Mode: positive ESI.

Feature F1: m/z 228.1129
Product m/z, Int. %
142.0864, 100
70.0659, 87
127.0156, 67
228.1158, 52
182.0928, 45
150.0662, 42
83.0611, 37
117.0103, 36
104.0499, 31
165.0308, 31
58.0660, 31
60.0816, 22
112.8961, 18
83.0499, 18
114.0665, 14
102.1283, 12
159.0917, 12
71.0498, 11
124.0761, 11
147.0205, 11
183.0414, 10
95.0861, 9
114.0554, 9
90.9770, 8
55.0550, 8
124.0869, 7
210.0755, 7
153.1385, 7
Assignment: Ion formula C13H14N3O+; adduct and structure open. This ion alone may not settle the call. tR 0.7 min.

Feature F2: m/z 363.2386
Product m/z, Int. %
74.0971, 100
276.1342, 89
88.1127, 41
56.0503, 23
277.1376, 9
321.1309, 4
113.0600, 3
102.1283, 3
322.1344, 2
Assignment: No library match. Formula candidates: C19H31N4O3+ (score 0.42, explains 77%). Small ions: 88.1127 C5H14N+, 74.0971 C4H12N+, 56.0503 C3H6N+. tR 0.7 min.

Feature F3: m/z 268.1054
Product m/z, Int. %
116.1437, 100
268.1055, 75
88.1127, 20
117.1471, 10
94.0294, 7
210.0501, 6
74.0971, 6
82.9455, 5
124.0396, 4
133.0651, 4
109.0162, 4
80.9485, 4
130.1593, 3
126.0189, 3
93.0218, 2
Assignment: Ion formula C13H15N3NaO2+; adduct and structure open. This ion alone may not settle the call. Some main peaks are unassigned, so the spectrum may be mixed. tR 0.7 min.

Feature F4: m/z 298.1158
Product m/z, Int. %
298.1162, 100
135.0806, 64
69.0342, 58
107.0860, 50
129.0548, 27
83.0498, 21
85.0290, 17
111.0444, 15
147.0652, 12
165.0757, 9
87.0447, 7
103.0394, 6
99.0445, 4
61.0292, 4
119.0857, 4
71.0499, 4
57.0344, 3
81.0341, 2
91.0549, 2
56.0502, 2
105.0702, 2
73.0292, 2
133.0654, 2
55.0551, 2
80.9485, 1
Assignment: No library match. Formula candidates: C9H21N3O6P+ (score 0.16, explains 100%). Small ions: 119.0857 C9H11+, 107.0860 C8H11+, 103.0394 C4H7O3+, 87.0447 C4H7O2+, 85.0290 C4H5O2+, 71.0499 C4H7O+, 69.0342 C4H5O+, 61.0292 C2H5O2+. tR 0.7 min.

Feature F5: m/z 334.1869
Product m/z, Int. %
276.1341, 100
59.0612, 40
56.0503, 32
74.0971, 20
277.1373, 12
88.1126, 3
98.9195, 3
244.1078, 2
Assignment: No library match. Formula candidates: C16H24N5O3+ (score 0.46, explains 80%). Small ions: 74.0971 C4H12N+, 59.0612 C2H7N2+, 56.0503 C3H6N+. tR 0.7 min.

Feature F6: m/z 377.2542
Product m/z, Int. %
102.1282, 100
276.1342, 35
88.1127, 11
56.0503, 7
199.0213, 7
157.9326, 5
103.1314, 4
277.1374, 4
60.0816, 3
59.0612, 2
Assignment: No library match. Formula candidates: C20H33N4O3+ (score 0.42, explains 74%). Small ions: 102.1282 C6H16N+, 88.1127 C5H14N+, 56.0503 C3H6N+. tR 0.7 min.

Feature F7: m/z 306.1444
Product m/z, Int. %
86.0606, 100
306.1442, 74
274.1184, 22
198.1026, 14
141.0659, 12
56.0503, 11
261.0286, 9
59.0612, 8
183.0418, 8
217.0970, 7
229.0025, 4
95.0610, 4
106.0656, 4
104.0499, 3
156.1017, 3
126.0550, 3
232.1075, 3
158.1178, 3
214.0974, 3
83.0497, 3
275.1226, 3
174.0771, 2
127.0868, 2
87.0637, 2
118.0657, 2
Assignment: Ion formula probably C15H20N3O4+. (p = 0.62). tR 0.8 min.
Annotated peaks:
306.1442 precursor
274.1184 C14H16N3O3+ (CH4O lost)
217.0970 C12H13N2O2+ (C3H7NO2 lost)
198.1026 C12H12N3+ (C3H8O4 lost)
183.0418 C7H7N2O4+ (C8H13N lost)
141.0659 C6H9N2O2+ (C9H11NO2 lost)
86.0606 C4H8NO+
59.0612 C2H7N2+
56.0503 C3H6N+

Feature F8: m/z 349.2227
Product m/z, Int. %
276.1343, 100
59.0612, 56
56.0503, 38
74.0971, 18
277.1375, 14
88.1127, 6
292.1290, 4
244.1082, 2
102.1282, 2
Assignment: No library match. Formula candidates: C18H29N4O3+ (score 0.51, explains 75%). If right, neutral C18H28N4O3, [M+H]+. Under C18H29N4O3+: main product ions: 276.1343 C14H18N3O3+, 88.1127 C5H14N+, 74.0971 C4H12N+, 59.0612 C2H7N2+, 56.0503 C3H6N+. tR 0.8 min.

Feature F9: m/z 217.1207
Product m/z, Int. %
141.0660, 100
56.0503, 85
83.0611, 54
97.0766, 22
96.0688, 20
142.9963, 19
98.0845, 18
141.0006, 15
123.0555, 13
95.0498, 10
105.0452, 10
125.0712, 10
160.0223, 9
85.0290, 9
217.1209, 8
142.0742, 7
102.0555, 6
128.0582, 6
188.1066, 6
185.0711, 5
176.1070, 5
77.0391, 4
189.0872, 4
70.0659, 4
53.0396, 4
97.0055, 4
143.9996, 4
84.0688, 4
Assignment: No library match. No formula scored well. Small ions: 102.0555 C4H8NO2+, 97.0766 C5H9N2+, 85.0290 C4H5O2+, 83.0611 C4H7N2+, 56.0503 C3H6N+. tR 0.8 min.

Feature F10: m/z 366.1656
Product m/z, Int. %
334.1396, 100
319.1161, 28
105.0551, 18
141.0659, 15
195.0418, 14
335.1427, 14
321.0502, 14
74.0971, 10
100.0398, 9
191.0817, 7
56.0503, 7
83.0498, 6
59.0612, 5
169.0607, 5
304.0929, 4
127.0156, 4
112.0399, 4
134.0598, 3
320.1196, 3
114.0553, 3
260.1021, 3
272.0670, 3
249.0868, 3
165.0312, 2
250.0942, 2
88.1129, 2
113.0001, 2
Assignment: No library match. Formula candidates: C17H24N3O6+ (score 0.20, explains 83%). Losses from the precursor: CH4O to 334.1396. Small ions: 141.0659 C6H9N2O2+, 105.0551 C4H9O3+, 100.0398 C4H6NO2+, 74.0971 C4H12N+, 59.0612 C2H7N2+, 56.0503 C3H6N+. tR 0.8 min.

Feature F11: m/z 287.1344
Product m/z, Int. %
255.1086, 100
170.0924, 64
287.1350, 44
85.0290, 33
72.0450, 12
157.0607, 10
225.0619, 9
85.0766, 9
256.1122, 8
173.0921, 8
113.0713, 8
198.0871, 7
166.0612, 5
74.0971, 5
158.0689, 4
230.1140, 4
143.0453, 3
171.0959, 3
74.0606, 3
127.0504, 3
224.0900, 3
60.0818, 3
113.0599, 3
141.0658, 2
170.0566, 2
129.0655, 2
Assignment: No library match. Formula candidates: C11H19N4O5+ (score 0.31, explains 93%). Losses from the precursor: CH4O to 255.1086. Small ions: 157.0607 C6H9N2O3+, 113.0713 C5H9N2O+, 85.0766 C4H9N2+, 85.0290 C4H5O2+, 72.0450 C3H6NO+. tR 0.8 min.

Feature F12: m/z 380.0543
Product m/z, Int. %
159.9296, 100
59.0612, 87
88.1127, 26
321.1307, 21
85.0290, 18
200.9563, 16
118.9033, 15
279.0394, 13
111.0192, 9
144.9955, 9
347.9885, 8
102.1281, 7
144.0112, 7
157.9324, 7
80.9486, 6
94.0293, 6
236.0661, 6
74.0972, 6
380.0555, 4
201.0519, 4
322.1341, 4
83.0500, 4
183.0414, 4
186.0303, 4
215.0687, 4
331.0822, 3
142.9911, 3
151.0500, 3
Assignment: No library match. No formula scored well. Small ions: 102.1281 C6H16N+, 88.1127 C5H14N+, 85.0290 C4H5O2+, 74.0972 C4H12N+, 59.0612 C2H7N2+. tR 0.8 min.

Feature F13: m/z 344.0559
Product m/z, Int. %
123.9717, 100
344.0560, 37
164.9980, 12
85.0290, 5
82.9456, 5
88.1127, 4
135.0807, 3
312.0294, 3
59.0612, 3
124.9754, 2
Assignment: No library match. Formula candidates: C14H16Cl2N3O3+ (score 0.13, explains 93%). tR 0.8 min.

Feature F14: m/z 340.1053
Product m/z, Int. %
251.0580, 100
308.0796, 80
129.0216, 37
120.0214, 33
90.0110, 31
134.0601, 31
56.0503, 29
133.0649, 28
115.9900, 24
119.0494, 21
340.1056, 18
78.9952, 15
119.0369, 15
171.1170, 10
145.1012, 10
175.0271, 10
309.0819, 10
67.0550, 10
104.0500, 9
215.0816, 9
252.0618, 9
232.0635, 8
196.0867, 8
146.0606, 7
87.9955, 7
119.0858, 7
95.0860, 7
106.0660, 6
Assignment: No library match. No formula scored well. Losses from the precursor: CH4O to 308.0796. Small ions: 145.1012 C11H13+, 119.0858 C9H11+, 106.0660 C7H8N+, 104.0500 C7H6N+, 95.0860 C7H11+, 67.0550 C5H7+, 56.0503 C3H6N+. tR 1.0 min.

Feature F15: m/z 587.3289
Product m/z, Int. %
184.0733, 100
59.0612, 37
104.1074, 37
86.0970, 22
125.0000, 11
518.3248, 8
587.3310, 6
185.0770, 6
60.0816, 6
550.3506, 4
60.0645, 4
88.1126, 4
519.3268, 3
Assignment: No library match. No formula scored well. Small ions: 104.1074 C5H14NO+, 86.0970 C5H12N+, 60.0816 C3H10N+, 59.0612 C2H7N2+. tR 1.0 min.

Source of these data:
Species: Homo sapiens
Sample: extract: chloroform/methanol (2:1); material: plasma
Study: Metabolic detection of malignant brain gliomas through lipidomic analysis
